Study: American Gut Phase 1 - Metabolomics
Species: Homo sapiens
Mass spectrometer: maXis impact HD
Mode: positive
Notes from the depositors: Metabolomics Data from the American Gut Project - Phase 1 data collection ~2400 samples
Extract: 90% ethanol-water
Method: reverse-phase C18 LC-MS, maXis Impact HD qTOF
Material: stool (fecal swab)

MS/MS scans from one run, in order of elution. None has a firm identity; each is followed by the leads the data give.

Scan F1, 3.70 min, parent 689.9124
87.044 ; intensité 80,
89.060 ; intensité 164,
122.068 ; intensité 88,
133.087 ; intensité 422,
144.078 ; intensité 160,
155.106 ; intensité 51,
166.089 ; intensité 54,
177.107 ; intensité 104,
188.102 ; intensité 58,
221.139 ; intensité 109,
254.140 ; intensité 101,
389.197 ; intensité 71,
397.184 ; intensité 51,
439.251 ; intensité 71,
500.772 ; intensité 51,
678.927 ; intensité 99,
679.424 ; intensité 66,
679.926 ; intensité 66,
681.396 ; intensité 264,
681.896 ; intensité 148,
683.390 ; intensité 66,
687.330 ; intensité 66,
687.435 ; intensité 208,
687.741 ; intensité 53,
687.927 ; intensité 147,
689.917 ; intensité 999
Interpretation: By mass alone: 155.106 C9H15O2+, 89.060 C4H9O2+, 87.044 C4H7O2+. Formula: undetermined. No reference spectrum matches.

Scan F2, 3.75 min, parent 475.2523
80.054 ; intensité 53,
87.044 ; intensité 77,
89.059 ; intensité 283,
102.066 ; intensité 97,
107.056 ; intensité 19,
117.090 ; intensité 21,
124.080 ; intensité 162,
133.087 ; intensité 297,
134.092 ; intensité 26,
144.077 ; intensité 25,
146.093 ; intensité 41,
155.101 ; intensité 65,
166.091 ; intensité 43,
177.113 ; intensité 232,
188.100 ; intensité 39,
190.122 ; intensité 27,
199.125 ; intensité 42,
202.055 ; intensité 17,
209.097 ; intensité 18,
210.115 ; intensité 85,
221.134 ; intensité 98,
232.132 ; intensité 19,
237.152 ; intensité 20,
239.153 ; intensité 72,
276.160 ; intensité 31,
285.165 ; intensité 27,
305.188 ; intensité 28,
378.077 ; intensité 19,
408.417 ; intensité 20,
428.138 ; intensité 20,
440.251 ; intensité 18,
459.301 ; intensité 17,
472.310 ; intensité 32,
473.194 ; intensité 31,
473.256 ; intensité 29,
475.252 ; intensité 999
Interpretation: Ion formula probably C21H40NaO10+. This ion alone may not settle the call.

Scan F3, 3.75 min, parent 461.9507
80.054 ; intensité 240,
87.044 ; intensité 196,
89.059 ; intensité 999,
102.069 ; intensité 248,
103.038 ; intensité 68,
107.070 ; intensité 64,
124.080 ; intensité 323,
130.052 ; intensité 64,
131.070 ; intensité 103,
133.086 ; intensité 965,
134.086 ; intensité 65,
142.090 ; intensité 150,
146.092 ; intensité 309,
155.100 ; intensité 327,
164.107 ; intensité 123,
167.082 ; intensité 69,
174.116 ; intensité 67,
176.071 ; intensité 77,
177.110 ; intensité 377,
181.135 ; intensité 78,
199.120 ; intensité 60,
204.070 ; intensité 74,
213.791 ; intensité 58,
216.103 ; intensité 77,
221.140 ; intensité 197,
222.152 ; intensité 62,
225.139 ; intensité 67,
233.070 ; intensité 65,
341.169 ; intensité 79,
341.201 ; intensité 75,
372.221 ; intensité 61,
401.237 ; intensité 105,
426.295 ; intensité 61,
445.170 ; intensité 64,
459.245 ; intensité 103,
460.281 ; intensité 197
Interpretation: By mass alone: 164.107 C10H14NO+, 146.092 C5H12N3O2+, 133.086 C6H13O3+, 131.070 C6H11O3+, 107.070 C4H11O3+, 89.059 C4H9O2+, 87.044 C4H7O2+. Formula: undetermined. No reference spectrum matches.

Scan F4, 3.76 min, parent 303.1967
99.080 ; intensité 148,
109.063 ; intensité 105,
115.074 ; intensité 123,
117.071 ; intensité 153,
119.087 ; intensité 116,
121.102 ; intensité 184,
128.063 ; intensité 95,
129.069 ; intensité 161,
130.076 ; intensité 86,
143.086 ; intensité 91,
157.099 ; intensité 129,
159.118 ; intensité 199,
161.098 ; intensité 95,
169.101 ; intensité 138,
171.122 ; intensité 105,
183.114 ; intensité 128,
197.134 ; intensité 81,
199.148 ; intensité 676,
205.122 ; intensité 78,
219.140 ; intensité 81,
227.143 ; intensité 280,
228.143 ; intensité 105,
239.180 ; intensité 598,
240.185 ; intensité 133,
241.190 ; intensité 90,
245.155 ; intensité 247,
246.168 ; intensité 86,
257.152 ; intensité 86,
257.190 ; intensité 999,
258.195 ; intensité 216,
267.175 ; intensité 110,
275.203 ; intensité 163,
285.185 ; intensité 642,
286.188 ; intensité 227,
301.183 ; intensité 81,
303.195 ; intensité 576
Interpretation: Losses from the precursor: H2O to 285.185, 2 H2O to 267.175, CH2O2 to 257.190, CH2O2 + H2O to 239.180. Ion formula probably C19H27O3+. This scan alone may not settle the call.

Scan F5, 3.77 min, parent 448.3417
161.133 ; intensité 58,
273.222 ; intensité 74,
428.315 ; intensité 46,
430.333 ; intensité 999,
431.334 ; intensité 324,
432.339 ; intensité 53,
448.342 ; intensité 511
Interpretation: Composition C27H46NO4+; not identified further.

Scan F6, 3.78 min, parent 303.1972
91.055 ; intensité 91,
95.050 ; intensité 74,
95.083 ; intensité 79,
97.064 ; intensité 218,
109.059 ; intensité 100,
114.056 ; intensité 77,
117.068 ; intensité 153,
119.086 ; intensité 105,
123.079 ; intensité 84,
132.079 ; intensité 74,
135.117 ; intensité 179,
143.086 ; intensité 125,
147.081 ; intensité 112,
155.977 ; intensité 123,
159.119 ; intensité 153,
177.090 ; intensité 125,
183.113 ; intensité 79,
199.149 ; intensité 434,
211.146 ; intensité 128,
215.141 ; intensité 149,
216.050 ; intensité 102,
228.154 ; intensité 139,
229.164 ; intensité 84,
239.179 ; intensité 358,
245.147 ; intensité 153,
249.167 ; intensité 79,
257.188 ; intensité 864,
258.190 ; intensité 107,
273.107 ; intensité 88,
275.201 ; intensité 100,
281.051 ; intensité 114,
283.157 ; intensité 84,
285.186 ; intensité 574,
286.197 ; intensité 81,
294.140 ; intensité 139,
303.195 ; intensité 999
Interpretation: Losses from the precursor: H2O to 285.186, CO to 275.201. By mass alone: 135.117 C10H15+, 119.086 C9H11+, 95.050 C6H7O+, 91.055 C7H7+. Formula: undetermined. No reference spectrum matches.

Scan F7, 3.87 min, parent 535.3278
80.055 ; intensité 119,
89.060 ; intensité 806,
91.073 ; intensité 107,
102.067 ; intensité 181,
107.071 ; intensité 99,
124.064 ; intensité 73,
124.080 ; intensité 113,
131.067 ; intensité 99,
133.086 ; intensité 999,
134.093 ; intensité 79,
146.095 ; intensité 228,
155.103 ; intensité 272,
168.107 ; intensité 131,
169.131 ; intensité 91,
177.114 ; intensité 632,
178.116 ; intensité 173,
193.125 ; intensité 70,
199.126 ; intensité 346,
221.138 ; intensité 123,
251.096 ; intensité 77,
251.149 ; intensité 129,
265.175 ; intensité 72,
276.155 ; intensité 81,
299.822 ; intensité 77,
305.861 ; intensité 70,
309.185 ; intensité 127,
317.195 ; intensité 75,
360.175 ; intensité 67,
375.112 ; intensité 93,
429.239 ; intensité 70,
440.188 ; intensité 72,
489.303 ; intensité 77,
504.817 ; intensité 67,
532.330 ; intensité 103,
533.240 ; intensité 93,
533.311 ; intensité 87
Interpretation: Ion formula probably C30H47O8+. This scan alone may not settle the call.

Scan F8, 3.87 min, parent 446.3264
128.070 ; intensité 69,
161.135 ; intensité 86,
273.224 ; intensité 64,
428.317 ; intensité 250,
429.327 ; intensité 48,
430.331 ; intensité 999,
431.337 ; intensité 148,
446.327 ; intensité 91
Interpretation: Composition C27H44NO4+; not identified further. This scan alone may not settle the call.

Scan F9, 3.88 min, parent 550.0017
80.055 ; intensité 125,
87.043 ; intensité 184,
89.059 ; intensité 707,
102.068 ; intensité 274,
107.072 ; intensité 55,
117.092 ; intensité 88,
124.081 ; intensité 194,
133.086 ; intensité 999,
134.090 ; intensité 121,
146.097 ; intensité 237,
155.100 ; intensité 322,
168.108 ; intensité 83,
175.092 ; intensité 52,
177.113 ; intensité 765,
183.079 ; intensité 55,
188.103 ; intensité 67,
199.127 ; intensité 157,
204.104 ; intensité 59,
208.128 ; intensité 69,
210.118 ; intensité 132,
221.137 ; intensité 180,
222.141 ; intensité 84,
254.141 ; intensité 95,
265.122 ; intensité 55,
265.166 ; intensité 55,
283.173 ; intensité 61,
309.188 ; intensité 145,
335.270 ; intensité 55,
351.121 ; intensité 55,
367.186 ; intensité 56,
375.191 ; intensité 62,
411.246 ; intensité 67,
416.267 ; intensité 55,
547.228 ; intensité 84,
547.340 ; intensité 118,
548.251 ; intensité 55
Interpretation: By mass alone: 133.086 C6H13O3+, 89.059 C4H9O2+. Formula: undetermined. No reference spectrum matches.

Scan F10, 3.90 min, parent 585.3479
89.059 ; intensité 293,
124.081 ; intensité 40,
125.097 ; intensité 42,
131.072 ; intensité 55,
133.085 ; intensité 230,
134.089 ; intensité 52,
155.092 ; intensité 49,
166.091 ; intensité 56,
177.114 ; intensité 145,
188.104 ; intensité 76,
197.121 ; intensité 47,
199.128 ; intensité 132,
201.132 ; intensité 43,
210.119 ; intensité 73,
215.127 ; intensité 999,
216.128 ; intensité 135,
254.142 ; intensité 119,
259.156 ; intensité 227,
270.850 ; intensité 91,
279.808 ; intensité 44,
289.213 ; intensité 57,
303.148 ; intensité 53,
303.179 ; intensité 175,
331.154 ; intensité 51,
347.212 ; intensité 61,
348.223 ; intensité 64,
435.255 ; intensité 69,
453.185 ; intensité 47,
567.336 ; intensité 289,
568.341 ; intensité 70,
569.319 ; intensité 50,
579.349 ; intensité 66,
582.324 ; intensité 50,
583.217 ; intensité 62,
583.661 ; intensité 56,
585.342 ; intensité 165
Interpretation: Losses from the precursor: H2O to 567.336. Ion formula probably C27H53O13+. This scan alone may not settle the call.
Candidates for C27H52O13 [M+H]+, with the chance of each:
- 24% C#CCOCCOCCOCCOCCOCCOCCOCCOCCOCCOCCOCCOCCO
- 76% none of these

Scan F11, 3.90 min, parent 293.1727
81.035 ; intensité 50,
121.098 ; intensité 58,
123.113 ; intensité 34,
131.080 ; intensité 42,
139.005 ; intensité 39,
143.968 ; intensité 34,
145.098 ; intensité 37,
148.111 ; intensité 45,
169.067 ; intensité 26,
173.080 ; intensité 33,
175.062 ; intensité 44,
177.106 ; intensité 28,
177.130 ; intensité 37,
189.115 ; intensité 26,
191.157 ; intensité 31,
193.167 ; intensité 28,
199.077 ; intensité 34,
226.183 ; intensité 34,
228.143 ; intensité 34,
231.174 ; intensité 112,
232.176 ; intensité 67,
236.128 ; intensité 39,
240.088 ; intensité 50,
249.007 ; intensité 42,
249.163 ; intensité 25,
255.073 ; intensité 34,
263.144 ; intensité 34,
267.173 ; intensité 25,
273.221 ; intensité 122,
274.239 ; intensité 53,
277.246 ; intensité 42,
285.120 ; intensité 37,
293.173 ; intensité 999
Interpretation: Composition C15H26NaO4+; not identified further. This ion alone may not settle the call.

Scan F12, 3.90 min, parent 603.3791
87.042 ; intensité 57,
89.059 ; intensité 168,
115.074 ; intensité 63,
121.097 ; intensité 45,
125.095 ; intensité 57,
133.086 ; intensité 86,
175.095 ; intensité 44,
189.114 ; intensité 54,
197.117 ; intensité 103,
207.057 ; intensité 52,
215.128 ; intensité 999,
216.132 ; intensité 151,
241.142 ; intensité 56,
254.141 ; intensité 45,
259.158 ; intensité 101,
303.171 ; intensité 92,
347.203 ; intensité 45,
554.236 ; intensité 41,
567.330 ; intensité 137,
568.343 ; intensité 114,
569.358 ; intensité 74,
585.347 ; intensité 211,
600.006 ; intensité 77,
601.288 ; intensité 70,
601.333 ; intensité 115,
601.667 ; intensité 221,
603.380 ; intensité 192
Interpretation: Losses from the precursor: H2O + NH3 to 568.343. By mass alone: 133.086 C6H13O3+. Formula: undetermined. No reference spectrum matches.

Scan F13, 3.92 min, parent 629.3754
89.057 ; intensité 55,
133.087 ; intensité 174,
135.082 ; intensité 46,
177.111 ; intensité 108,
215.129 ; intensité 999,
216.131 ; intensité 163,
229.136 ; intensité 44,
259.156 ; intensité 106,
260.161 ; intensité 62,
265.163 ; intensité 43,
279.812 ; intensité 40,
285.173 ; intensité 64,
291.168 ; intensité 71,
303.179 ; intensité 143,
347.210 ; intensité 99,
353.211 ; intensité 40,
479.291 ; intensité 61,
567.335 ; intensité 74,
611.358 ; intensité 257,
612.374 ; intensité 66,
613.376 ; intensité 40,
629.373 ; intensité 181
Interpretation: Ion formula probably C29H57O14+. This scan alone may not settle the call.

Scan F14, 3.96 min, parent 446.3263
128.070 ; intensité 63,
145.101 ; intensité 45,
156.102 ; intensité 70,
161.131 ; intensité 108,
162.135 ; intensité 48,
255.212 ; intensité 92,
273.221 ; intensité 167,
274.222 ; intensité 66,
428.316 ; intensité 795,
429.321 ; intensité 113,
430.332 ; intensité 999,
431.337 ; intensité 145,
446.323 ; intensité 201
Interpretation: Losses from the precursor: H2O to 428.316. Composition C27H44NO4+; not identified further.

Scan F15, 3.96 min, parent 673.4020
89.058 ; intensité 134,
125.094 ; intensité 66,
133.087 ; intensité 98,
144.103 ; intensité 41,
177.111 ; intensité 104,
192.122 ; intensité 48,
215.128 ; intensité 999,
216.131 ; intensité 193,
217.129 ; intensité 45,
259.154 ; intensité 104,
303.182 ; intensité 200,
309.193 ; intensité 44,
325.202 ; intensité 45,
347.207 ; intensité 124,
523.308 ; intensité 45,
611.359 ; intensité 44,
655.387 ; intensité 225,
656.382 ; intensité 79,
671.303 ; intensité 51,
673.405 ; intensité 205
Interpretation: Ion formula probably C31H61O15+. This scan alone may not settle the call.

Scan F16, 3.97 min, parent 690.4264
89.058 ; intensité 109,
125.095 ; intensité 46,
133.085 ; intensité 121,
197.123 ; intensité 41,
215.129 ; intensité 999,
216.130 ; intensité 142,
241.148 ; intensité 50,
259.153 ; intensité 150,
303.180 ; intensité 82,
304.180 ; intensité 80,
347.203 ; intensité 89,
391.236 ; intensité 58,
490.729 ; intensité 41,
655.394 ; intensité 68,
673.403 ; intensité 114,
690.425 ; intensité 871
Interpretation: Main product ions: 303.180 C15H27O6+, 259.153 C13H23O5+, 133.085 C6H13O3+, 125.095 C8H13O+. C31H64NO15+; most likely C31H60O15 as [M+NH4]+. No structure assigned.
